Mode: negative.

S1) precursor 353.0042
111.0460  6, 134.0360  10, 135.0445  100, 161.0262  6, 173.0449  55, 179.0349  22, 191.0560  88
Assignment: Candidate ion formulas, none certain: C10H14N2O6PS2- (score 0.19, explains 86%). The spectrum may be mixed. Retention 3.9 min. Collision energy 30.

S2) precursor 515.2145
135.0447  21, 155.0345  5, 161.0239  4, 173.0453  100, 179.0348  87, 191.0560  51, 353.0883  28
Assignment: Candidate ion formulas, none certain: C24H35O12- (score 0.93, explains 90%). If right, neutral C24H36O12, [M-H]-. The spectrum may be mixed. Retention 3.9 min. Collision energy 30.

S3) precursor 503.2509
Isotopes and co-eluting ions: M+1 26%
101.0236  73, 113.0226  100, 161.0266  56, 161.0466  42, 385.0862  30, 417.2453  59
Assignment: Best ion formula, uncertain: C24H39O11-. This scan alone may not settle the call. Much of the strong signal is not assigned to this ion. Retention 4.2 min. Collision energy 30.

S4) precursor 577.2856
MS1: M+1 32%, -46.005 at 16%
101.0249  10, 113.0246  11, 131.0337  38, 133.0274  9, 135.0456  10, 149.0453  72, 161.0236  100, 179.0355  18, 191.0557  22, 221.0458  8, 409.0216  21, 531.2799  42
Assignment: Losses from the precursor: CH2O2 to 531.2799. By mass alone: 113.0246 C5H5O3-, 101.0249 C4H5O3-. Retention 4.3 min. Collision energy 30.

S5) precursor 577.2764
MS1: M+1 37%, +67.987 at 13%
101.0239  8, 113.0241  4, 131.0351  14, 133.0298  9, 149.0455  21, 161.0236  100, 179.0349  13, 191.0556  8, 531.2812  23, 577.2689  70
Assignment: By mass alone: 101.0239 C4H5O3-. Candidate ion formulas, none certain: C27H46O11P- (score 0.24, explains 96%); C29H41N2O10- (score 0.14, explains 96%). Retention 4.4 min. Collision energy 30.

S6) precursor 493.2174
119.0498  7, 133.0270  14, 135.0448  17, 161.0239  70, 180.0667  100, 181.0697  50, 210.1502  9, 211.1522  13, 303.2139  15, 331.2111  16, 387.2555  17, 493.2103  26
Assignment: Candidate ion formulas, none certain: C28H33N2O4S- (score 0.59, explains 93%). If right, neutral C28H34N2O4S, [M-H]-. The spectrum may be mixed. Retention 4.5 min. Collision energy 30.

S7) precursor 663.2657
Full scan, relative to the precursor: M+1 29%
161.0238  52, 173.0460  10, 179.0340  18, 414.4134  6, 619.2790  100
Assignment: C33H43O14-; most likely C33H44O14 as [M-H]-. No structure assigned. Retention 4.6 min. Collision energy 30.

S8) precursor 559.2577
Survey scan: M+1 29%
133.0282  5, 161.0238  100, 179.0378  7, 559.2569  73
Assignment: Best ion formula, uncertain: C30H39O10-. This scan alone may not settle the call. Confidence 0.82. Retention 4.7 min. Collision energy 30.

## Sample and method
Organism or sample type: Ipomoea batatas
Instrument: Shimadzu LCMS-9030
Preparation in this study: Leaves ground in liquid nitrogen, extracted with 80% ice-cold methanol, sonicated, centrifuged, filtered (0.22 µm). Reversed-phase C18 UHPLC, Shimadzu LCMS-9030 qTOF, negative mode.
Study design: Leaf metabolite profiles of four sweet potato cultivars grown in a randomized block trial in South Africa were compared by untargeted LC-MS. The aim was to find biochemical differences between cultivars.
Extract: 80% methanol
Strain: Bellevue
Method: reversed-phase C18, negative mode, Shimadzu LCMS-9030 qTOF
Material: leaves
Project: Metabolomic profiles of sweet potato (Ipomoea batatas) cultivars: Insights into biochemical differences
